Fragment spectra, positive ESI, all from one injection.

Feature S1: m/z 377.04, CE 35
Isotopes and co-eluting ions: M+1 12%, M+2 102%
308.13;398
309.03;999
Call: Reads as inorganic or metal-containing ion. This scan alone may not settle the call. Retention 517 s.

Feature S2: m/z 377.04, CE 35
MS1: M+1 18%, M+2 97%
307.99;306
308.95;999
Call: Reads as inorganic or metal-containing ion. This scan alone may not settle the call. Retention 519 s.

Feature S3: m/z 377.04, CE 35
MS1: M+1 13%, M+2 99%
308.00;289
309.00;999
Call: Reads as inorganic or metal-containing ion. This scan alone may not settle the call. Retention 520 s.

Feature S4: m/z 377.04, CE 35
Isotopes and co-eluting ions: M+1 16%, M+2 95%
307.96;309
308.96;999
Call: Reads as inorganic or metal-containing ion. This scan alone may not settle the call. Retention 522 s.

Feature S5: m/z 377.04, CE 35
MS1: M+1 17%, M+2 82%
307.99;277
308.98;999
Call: Reads as inorganic or metal-containing ion. This scan alone may not settle the call. Retention 525 s.

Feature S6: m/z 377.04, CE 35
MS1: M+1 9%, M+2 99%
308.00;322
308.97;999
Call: Reads as inorganic or metal-containing ion. This scan alone may not settle the call. Retention 527 s.

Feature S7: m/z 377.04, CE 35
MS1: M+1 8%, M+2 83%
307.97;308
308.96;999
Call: Reads as inorganic or metal-containing ion. This scan alone may not settle the call. Retention 529 s.

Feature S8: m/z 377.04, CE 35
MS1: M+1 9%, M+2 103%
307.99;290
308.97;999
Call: Reads as inorganic or metal-containing ion. This scan alone may not settle the call. Retention 531 s.

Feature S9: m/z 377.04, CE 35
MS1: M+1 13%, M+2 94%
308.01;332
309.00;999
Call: Reads as inorganic or metal-containing ion. This scan alone may not settle the call. Retention 534 s.

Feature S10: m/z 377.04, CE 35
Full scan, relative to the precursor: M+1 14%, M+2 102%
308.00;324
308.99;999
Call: Reads as inorganic or metal-containing ion. This scan alone may not settle the call. Retention 536 s.

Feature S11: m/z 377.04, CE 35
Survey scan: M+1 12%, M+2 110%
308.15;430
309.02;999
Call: Reads as inorganic or metal-containing ion. This scan alone may not settle the call. Retention 538 s.

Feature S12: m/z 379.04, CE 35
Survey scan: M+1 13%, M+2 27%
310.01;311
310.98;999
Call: Reads as inorganic or metal-containing ion. This scan alone may not settle the call. Retention 551 s.

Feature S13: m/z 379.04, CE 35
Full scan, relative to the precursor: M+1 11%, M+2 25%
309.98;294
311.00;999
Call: Reads as inorganic or metal-containing ion. This scan alone may not settle the call. Retention 553 s.

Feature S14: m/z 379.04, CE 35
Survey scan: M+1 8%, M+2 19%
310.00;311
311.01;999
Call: Reads as inorganic or metal-containing ion. This scan alone may not settle the call. Retention 554 s.

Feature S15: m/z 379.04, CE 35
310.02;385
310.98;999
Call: Reads as inorganic or metal-containing ion. This scan alone may not settle the call. Retention 556 s.

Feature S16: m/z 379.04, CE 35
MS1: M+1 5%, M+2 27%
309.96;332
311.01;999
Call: Reads as inorganic or metal-containing ion. This scan alone may not settle the call. Retention 558 s.

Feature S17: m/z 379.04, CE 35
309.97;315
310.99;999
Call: Reads as inorganic or metal-containing ion. This scan alone may not settle the call. Retention 559 s.

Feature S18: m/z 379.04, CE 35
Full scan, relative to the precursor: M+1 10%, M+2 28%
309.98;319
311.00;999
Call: Reads as inorganic or metal-containing ion. This scan alone may not settle the call. Retention 561 s.

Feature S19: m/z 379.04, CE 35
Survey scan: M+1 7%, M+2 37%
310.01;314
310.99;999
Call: Reads as inorganic or metal-containing ion. This scan alone may not settle the call. Retention 563 s.

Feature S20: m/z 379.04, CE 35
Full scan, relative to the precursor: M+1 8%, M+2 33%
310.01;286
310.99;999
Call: Reads as inorganic or metal-containing ion. This scan alone may not settle the call. Retention 565 s.

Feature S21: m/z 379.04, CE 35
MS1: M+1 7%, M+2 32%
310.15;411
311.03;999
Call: Reads as inorganic or metal-containing ion. This scan alone may not settle the call. Retention 567 s.

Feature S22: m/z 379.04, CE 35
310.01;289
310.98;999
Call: Reads as inorganic or metal-containing ion. This scan alone may not settle the call. Retention 569 s.

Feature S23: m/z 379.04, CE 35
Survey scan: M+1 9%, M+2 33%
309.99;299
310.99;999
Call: Reads as inorganic or metal-containing ion. This scan alone may not settle the call. Retention 570 s.

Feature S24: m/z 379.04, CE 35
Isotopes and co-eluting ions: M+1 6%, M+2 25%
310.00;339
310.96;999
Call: Reads as inorganic or metal-containing ion. This scan alone may not settle the call. Retention 572 s.

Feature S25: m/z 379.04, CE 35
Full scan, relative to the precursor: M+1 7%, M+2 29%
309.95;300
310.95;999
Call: Reads as inorganic or metal-containing ion. This scan alone may not settle the call. Retention 574 s.

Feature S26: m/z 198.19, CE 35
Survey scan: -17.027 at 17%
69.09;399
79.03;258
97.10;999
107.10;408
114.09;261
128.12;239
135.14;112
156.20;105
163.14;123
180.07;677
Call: Tentative composition C12H24NO+. This scan alone may not settle the call. Retention 584 s.

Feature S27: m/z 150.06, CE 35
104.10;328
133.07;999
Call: Composition C5H12NO2S+; not identified further. This scan alone may not settle the call. Retention 600 s.

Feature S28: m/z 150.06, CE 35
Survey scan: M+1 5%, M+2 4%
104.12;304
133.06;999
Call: Tentative composition C5H12NO2S+. Retention 602 s.

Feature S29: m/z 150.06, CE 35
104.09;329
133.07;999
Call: Composition C5H12NO2S+; not identified further. This scan alone may not settle the call. Retention 603 s.

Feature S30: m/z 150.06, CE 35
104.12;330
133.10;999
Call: Composition C5H12NO2S+; not identified further. This scan alone may not settle the call. Retention 606 s.

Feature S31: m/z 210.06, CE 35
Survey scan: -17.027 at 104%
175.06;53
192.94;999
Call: Composition C6H12NO7+; not identified further. This scan alone may not settle the call. Retention 607 s.

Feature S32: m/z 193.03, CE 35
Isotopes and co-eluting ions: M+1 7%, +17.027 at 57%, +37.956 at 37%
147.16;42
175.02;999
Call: Tentative composition C6H9O7+. Retention 609 s.

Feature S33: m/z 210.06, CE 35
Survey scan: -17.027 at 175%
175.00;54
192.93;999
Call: Composition C6H12NO7+; not identified further. This scan alone may not settle the call. Retention 609 s.

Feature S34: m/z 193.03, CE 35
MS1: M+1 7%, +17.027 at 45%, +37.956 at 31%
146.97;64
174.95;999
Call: Reads as inorganic or metal-containing ion. This scan alone may not settle the call. Retention 610 s.

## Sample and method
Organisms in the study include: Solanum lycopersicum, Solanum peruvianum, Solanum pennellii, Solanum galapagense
Acquired on: LTQ-FT (Thermo Fisher Scientific)
Sample metadata: cultivar: Micro-Tom; organism: Solanum lycopersicum; tissue: fruit
Data set: Comparison of fruit metabolites among tomato varieties 2
